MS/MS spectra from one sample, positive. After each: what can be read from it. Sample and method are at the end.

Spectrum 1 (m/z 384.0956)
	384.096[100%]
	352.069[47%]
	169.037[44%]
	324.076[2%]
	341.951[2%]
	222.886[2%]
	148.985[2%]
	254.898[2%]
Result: Tentative composition C20H15N3NaO4+. (p = 0.72). RT = 191 s.
Peak assignments: 169.037: C8H6N2NaO+; 352.069: C19H11N3NaO3+; 384.096: C20H15N3NaO4+ precursor

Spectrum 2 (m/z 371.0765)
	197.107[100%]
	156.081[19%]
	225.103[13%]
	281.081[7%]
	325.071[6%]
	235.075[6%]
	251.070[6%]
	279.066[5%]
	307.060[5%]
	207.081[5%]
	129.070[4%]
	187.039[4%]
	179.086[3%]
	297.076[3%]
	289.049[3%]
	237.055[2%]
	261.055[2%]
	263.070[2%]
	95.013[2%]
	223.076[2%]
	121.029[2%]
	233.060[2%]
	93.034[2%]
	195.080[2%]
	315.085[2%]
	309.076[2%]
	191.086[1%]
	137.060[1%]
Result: Tentative composition C19H15O8+. Another ion of the same compound would help confirm this. Some main peaks are unassigned, so the spectrum may be mixed. RT = 212 s

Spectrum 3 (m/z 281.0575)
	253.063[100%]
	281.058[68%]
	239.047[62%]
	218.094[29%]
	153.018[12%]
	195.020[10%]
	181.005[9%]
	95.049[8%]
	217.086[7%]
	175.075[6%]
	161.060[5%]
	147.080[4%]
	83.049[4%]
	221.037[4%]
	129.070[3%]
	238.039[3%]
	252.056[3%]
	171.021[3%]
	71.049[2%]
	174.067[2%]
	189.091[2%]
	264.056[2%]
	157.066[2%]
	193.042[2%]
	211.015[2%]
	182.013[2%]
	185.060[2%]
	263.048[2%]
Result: Tentative composition C14H14ClO4+. (p = 0.69). RT = 218 s.
Peak assignments: 83.049: C5H7O+; 95.049: C6H7O+; 147.080: C10H11O+; 153.018: C7H5O4+; 161.060: C10H9O2+; 175.075: C11H11O2+; 181.005: C9H6ClO2+; 195.020: C10H8ClO2+; 217.086: C13H13O3+; 218.094: C13H14O3+•; 239.047: C12H12ClO3+; 253.063: C13H14ClO3+; 281.058: C14H14ClO4+ precursor

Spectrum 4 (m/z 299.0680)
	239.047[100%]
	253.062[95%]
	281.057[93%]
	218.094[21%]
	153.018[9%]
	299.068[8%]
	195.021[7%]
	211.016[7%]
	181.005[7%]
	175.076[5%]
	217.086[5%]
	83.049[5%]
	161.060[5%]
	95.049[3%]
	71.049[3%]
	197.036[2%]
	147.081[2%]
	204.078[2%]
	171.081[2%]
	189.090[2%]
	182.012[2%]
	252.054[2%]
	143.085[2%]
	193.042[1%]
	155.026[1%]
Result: Tentative composition C14H16ClO5+. (p = 0.82). RT = 221 s.
Chance of each structure for C14H15ClO5 [M+H]+: 13% Penicilazaphilone D, CC(=O)C=CC1=CC2=C(Cl)C(=O)C(C)(O)C(O)C2CO1; 3% O=C(O)CC1(c2c(O)c(Cl)cc3c2OCCCO3)CC1; 84% none of these
Peak assignments: 83.049: C5H7O+; 153.018: C7H5O4+; 161.060: C10H9O2+; 175.076: C11H11O2+; 181.005: C9H6ClO2+; 195.021: C10H8ClO2+; 211.016: C10H8ClO3+; 217.086: C13H13O3+; 218.094: C13H14O3+•; 239.047: C12H12ClO3+; 253.062: C13H14ClO3+; 281.057: C14H14ClO4+; 299.068: C14H16ClO5+ precursor

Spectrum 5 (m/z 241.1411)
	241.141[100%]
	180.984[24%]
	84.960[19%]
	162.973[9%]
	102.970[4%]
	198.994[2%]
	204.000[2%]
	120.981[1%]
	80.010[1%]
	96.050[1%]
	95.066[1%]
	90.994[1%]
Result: Reads as inorganic or metal-containing ion. (p = 0.80). RT = 246 s

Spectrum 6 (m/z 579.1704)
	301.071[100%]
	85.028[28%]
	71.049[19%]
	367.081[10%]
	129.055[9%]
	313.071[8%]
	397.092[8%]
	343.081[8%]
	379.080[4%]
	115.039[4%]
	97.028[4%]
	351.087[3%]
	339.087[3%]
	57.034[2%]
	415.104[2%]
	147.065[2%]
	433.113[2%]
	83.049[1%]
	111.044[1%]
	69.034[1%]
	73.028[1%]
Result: [M+H]+ of C27H30O14; a weak lead is COc1cc(O)c2c(=O)c(OC3OCC(O)C(O)C3OC3OC(C)C(O)C(O)C3O)c(-c3ccc(O)cc3)oc2c1 or something close to it. Likely class: Flavonoids. (p = 0.51). RT = 270 s.
Chance of each structure for C27H30O14 [M+H]+: 15% COc1cc(O)c2c(=O)c(OC3OCC(O)C(O)C3OC3OC(C)C(O)C(O)C3O)c(-c3ccc(O)cc3)oc2c1; 9% COc1cc(O)c2c(=O)c(OC3OC(CO)C(O)C3OC3OC(C)C(O)C(O)C3O)c(-c3ccc(O)cc3)oc2c1; 76% none of these
Peak assignments: 71.049: C4H7O+; 85.028: C4H5O2+; 129.055: C6H9O3+; 301.071: C16H13O6+; 313.071: C17H13O6+; 343.081: C18H15O7+; 367.081: C20H15O7+; 397.092: C21H17O8+

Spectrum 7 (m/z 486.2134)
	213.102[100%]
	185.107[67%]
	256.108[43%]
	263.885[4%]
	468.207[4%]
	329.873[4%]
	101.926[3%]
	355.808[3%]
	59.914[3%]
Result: Tentative composition C27H28N5O4+. Another ion of the same compound would help confirm this. (p = 0.77). RT = 278 s.
Peak assignments: 185.107: C12H13N2+; 213.102: C13H13N2O+; 256.108: C14H14N3O2+

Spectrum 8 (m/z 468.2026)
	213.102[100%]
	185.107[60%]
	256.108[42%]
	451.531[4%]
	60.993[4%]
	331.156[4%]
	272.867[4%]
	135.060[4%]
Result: Tentative composition C27H26N5O3+. (p = 0.84). RT = 279 s.
Chance of each structure for C27H27N5O4 [M+H-H2O]+: 30% Scequinadoline F, CC(C)=C1NC(=O)C(CC2(O)c3ccccc3N3C(=O)C(C)(C)NC32)n2c1nc1ccccc1c2=O; 8% Scequinadoline D, CCC1NC2N(C1=O)c1ccccc1C2(O)CC1C(=O)NC(=C(C)C)c2nc3ccccc3c(=O)n21; 62% none of these
Peak assignments: 60.993: CHO3+; 185.107: C12H13N2+; 213.102: C13H13N2O+; 256.108: C14H14N3O2+; 331.156: C20H19N4O+

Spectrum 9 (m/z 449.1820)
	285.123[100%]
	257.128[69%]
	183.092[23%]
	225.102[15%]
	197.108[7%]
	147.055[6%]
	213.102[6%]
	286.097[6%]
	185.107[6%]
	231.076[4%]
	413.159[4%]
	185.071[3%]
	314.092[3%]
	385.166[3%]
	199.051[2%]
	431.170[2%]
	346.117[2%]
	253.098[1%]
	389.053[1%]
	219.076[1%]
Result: Tentatively Tryptoquivaline P, COC(=O)C(CC1(O)c2ccccc2N2C(=O)C(C)(C)NC21)n1cnc2ccccc2c1=O (C24H24N4O5, [M+H]+). Likely class: Carboxylic acids and derivatives. (p = 0.68). RT = 302 s.
Chance of each structure for C24H24N4O5 [M+H]+: 68% Tryptoquivaline P, COC(=O)C(CC1(O)c2ccccc2N2C(=O)C(C)(C)NC21)n1cnc2ccccc2c1=O; 32% none of these
Peak assignments: 147.055: C8H7N2O+; 183.092: C12H11N2+; 185.107: C12H13N2+; 197.108: C13H13N2+; 213.102: C13H13N2O+; 225.102: C14H13N2O+; 231.076: C12H11N2O3+; 257.128: C15H17N2O2+; 285.123: C16H17N2O3+; 286.097: C18H12N3O+

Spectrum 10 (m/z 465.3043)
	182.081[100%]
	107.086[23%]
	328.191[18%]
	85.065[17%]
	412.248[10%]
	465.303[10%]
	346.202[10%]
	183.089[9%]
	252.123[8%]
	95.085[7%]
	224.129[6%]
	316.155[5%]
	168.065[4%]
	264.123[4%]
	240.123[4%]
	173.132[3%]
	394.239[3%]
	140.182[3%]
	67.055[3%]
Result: By mass alone: 107.086 C8H11+, 95.085 C7H11+, 85.065 C5H9O+. Formula: undetermined. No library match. RT = 320 s

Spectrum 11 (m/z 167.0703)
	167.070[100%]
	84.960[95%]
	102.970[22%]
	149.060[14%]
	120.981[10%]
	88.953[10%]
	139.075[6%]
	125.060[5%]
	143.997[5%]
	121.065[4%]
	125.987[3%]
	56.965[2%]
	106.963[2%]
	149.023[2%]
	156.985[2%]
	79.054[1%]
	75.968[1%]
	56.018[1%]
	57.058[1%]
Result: Composition C9H11O3+; not identified further. Some main peaks are unassigned, so the spectrum may be mixed. RT = 321 s

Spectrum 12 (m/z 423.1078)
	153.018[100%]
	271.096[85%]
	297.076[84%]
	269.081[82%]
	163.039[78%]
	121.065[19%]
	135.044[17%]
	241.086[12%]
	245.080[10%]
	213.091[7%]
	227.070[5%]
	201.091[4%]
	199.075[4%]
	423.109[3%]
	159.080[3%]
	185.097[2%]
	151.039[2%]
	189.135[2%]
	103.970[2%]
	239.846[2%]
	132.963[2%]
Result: C23H19O8+; most likely C23H18O8 as [M+H]+. No structure assigned. (p = 0.83). RT = 327 s.
Peak assignments: 121.065: C8H9O+; 135.044: C8H7O2+; 153.018: C7H5O4+; 163.039: C9H7O3+; 199.075: C13H11O2+; 201.091: C13H13O2+; 213.091: C14H13O2+; 227.070: C14H11O3+; 241.086: C15H13O3+; 245.080: C14H13O4+; 269.081: C16H13O4+; 271.096: C16H15O4+; 297.076: C17H13O5+; 423.109: C23H19O8+ precursor

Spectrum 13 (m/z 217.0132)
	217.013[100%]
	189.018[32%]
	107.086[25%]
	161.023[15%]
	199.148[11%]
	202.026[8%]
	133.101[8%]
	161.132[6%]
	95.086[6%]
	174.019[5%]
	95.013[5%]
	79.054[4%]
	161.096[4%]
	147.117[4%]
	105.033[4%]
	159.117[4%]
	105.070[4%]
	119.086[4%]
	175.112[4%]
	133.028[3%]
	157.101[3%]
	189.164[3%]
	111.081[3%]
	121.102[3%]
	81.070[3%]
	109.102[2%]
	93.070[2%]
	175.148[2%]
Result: Tentative composition C11H5O5+. RT = 334 s

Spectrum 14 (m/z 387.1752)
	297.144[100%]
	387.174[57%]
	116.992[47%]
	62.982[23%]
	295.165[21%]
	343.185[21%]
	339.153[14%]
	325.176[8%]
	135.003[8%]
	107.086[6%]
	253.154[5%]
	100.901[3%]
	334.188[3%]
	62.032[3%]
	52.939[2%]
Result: Neutral losses: CO2 to 343.185. By mass alone: 107.086 C8H11+. Formula: undetermined. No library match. RT = 336 s

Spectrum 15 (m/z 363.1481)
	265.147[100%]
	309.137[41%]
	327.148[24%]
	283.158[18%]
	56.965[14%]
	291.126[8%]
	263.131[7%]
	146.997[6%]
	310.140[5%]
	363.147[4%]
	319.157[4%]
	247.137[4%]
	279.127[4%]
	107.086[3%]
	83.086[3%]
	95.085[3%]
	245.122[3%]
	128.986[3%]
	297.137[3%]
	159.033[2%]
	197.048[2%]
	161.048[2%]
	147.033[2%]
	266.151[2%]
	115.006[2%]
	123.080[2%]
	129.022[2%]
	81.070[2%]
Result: Candidate ion formulas, none certain: C16H27O7S+, score 0.10. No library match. RT = 336 s

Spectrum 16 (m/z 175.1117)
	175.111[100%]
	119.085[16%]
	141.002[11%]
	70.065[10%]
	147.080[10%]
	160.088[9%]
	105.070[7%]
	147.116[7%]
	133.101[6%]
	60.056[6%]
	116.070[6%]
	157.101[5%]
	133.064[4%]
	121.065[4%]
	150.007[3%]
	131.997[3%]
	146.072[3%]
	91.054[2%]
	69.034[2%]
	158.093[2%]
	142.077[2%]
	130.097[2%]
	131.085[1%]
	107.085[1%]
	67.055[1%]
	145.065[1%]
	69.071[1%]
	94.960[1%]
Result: Neutral losses: H2O to 157.101, CO to 147.116, C2H4 to 147.080, C2H2O to 133.101. By mass alone: 157.101 C12H13+, 147.116 C11H15+, 133.101 C10H13+, 131.085 C10H11+, 121.065 C8H9O+, 119.085 C9H11+, 107.085 C8H11+, 105.070 C8H9+, 91.054 C7H7+, 69.034 C4H5O+, 67.055 C5H7+. Formula: undetermined. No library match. RT = 339 s

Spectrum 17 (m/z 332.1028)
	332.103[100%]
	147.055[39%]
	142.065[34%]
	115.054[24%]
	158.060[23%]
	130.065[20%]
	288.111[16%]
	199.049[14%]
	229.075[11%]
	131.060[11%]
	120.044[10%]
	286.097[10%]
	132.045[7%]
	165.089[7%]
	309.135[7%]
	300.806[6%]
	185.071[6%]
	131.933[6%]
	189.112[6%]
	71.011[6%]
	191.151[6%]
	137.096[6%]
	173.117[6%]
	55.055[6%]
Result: C19H14N3O3+; most likely C19H13N3O3 as [M+H]+. No structure assigned. (p = 0.73). RT = 349 s.
Peak assignments: 115.054: C9H7+; 120.044: C7H6NO+; 130.065: C9H8N+; 131.060: C8H7N2+; 132.045: C8H6NO+; 142.065: C10H8N+; 147.055: C8H7N2O+; 158.060: C10H8NO+; 185.071: C11H9N2O+; 286.097: C18H12N3O+; 332.103: C19H14N3O3+ precursor

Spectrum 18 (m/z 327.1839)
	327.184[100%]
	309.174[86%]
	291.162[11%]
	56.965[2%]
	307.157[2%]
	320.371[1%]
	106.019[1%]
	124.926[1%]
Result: Neutral losses: H2O to 309.174, 2 H2O to 291.162. Candidate ion formulas, none certain: C16H28N2O3P+, score 0.19; C14H31O6S+, score 0.14. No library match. RT = 366 s

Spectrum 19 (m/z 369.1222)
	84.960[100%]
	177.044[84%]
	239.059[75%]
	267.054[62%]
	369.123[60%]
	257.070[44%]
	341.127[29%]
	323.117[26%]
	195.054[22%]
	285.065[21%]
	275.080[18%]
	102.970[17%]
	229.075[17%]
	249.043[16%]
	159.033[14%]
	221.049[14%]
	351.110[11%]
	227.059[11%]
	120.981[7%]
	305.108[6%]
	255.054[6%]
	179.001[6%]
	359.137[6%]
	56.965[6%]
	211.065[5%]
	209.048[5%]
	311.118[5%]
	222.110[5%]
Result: Neutral losses: CO to 341.127, CH2O2 to 323.117. Formula: undetermined. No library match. RT = 379 s

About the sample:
Acquired on: Q Exactive
Preparation in this study: Natural product library plates analysed by LC-MS/MS, Q Exactive, positive ionisation mode.
Sample metadata: method: Q Exactive, positive mode; material: natural product library plate
Dataset: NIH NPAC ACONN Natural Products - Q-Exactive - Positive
